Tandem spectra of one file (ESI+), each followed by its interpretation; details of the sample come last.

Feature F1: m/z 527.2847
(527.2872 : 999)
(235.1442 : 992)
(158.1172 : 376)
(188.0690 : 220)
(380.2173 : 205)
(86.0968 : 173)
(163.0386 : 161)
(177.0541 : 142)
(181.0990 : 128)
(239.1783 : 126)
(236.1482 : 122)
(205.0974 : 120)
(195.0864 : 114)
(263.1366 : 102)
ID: By mass alone: 86.0968 C5H12N+. Commonly read as 86.0968 (leucine or isoleucine immonium), though other structures fit. Retention time: 4.4 min.

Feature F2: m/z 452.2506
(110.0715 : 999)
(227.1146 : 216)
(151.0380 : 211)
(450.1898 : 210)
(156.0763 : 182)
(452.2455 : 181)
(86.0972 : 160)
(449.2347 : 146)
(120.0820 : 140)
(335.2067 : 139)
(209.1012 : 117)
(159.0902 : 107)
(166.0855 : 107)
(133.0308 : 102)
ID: By mass alone: 156.0763 C6H10N3O2+, 110.0715 C5H8N3+, 86.0972 C5H12N+. Commonly read as 110.0715 (histidine immonium), 86.0972 (leucine or isoleucine immonium), though other structures fit. Retention time: 4.5 min.

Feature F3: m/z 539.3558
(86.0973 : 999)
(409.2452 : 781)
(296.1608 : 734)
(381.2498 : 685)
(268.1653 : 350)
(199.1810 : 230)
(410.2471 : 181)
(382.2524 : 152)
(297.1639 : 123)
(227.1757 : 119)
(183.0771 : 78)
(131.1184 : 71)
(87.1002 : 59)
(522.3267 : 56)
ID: By mass alone: 131.1184 C6H15N2O+, 86.0973 C5H12N+. Commonly read as 86.0973 (leucine or isoleucine immonium), though other structures fit. Tentative formulas, best first: C26H47N6O6+ 0.16. Retention time: 4.5 min.

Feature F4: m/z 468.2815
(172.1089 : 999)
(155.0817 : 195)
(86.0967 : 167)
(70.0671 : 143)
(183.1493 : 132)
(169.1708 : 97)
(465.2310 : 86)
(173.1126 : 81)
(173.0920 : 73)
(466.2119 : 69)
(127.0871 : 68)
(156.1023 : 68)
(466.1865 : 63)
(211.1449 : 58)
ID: By mass alone: 173.0920 C7H13N2O3+, 169.1708 C10H21N2+, 156.1023 C8H14NO2+, 155.0817 C7H11N2O2+, 127.0871 C6H11N2O+, 86.0967 C5H12N+. Commonly read as 86.0967 (leucine or isoleucine immonium), though other structures fit. Retention time: 4.5 min.

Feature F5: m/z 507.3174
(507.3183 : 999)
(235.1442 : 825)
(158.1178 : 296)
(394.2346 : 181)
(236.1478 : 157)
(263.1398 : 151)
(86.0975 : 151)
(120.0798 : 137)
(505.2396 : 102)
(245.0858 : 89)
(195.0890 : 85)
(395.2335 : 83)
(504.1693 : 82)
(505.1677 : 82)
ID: By mass alone: 158.1178 C8H16NO2+. Retention time: 4.6 min.

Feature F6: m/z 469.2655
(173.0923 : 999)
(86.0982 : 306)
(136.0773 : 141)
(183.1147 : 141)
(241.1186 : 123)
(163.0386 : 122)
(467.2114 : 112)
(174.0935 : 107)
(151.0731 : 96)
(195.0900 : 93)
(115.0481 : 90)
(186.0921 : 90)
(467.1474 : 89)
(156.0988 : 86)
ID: By mass alone: 173.0923 C7H13N2O3+. Retention time: 4.6 min.

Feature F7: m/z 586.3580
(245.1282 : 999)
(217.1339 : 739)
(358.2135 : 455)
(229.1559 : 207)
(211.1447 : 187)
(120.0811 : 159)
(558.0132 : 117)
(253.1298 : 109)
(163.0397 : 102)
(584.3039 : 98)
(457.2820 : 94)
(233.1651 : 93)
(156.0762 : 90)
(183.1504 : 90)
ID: By mass alone: 156.0762 C6H10N3O2+, 120.0811 C8H10N+. Commonly read as 120.0811 (phenylalanine immonium), though other structures fit. Retention time: 4.7 min.

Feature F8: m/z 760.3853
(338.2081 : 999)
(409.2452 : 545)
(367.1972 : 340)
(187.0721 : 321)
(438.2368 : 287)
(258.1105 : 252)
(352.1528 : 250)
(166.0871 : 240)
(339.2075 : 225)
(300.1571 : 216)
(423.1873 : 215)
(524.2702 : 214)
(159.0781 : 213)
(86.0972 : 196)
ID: By mass alone: 166.0871 C9H12NO2+, 86.0972 C5H12N+. Commonly read as 86.0972 (leucine or isoleucine immonium), though other structures fit. Retention time: 4.7 min.

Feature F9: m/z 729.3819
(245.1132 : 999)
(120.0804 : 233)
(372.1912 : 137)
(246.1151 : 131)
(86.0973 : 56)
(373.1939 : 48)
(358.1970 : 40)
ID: Best ion formula, uncertain: C36H53N6O10+. Likely class: Polypeptides. Confidence 0.75. Retention time: 4.7 min.
Peaks: 372.1912: C20H26N3O4+; 358.1970: C16H28N3O6+; 245.1132: C10H17N2O5+; 120.0804: C8H10N+; 86.0973: C5H12N+

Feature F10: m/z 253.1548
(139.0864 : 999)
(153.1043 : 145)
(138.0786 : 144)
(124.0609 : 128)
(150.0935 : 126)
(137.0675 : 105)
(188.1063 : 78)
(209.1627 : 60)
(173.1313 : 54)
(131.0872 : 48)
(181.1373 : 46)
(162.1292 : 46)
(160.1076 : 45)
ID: Best ion formula, uncertain: C13H21N2O3+. Confidence 0.61. Retention time: 4.7 min.
Peaks: 188.1063: C12H14NO+ (loss of CH7NO2); 139.0864: C7H11N2O+ (loss of C6H10O2); 138.0786: C7H10N2O+•

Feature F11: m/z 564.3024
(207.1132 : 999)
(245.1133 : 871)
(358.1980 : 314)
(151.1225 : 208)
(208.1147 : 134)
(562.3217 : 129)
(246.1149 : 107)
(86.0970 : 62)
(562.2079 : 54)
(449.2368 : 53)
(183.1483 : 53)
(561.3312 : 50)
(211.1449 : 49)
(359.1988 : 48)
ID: By mass alone: 151.1225 C9H15N2+, 86.0970 C5H12N+. Retention time: 4.8 min.

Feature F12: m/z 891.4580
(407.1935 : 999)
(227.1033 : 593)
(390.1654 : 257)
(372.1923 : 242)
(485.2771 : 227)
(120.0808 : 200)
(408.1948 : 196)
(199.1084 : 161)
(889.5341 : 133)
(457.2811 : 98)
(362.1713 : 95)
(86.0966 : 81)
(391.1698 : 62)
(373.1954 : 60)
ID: By mass alone: 120.0808 C8H10N+, 86.0966 C5H12N+. Commonly read as 120.0808 (phenylalanine immonium), though other structures fit. Retention time: 4.8 min.

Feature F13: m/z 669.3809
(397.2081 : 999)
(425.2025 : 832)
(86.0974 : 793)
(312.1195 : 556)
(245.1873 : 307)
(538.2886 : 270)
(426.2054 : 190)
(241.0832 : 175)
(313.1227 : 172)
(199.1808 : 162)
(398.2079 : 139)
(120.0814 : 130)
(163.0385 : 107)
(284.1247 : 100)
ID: Ion C31H53N6O10+, likely [M+H]+ of C31H52N6O10; structure open. Confidence 0.76. Retention time: 4.8 min.
Peaks: 538.2886: C25H40N5O8+ (loss of C6H13NO2); 425.2025: C19H29N4O7+; 398.2079: C24H30O5+•; 312.1195: C13H18N3O6+; 284.1247: C12H18N3O5+; 245.1873: C12H25N2O3+; 199.1808: C11H23N2O+; 163.0385: C9H7O3+; 120.0814: C8H10N+; 86.0974: C5H12N+

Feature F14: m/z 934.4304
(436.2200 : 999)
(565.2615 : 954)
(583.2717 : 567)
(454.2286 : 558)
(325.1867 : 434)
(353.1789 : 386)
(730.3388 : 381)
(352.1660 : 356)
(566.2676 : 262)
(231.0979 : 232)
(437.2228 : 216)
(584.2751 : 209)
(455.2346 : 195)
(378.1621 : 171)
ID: Best ion formula, uncertain: C45H60N9O13+. Confidence 0.65. Retention time: 4.8 min.
Peaks: 353.1789: C11H25N6O7+; 352.1660: C20H22N3O3+; 231.0979: C9H15N2O5+

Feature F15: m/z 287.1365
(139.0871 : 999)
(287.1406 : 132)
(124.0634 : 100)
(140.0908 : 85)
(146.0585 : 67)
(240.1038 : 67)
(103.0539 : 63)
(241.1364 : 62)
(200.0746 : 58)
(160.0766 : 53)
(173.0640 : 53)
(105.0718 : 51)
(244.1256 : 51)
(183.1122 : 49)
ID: By mass alone: 139.0871 C7H11N2O+, 103.0539 C8H7+. Retention time: 4.8 min.

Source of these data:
Source given for the study: food fermentation metagenome
Acquired on: maXis
Study design: Beverage samples (teas, coffees, juices, sodas, milks, beers, wines, fermented drinks) were profiled by untargeted LC-MS/MS after ethanol extraction. The study catalogues food metabolomes for a food ontology; there is no treatment design.
Preparation in this study: Standard ethanol extraction; C18 reversed-phase UHPLC; Bruker maXis Impact QTOF, positive mode data-dependent MS/MS.
This injection: material: Coffee, iced, unsweetened, Starbucks; beverage type: coffee; method: C18 UHPLC, positive mode, maXis Impact; extract: ethanol
Title: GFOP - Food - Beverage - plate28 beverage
Keywords: food, beverage, GFOP
MassIVE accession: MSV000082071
